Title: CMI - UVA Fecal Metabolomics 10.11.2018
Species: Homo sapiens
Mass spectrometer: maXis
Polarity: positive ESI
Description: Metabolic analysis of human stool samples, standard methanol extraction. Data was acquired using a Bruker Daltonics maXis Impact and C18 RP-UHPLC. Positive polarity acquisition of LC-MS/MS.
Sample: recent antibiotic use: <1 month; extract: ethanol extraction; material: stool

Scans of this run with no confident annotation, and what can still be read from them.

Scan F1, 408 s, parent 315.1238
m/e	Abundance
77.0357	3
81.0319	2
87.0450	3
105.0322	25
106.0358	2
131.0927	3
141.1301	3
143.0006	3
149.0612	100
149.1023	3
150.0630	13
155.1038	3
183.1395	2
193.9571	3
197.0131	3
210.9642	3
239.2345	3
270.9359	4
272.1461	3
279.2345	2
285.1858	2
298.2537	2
The ion is C18H19O5+. This scan alone may not settle the call.

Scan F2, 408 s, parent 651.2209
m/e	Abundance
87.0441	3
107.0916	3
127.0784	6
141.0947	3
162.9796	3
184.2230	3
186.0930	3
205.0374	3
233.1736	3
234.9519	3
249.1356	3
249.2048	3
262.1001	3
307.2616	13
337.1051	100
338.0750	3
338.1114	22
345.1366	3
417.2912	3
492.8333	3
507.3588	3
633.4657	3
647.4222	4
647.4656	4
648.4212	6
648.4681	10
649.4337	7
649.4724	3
Tentative composition C36H36NaO10+. Confidence 0.86.
Fragment ions: 337.1051 C18H18NaO5+

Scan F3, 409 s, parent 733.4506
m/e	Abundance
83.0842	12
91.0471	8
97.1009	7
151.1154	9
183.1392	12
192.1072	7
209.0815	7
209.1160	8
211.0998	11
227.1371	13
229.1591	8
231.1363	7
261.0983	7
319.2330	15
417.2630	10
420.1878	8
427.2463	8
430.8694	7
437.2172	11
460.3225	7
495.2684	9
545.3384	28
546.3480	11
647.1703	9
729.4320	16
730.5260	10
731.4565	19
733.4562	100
Fragments with one fitting formula: 97.1009 C7H13+.
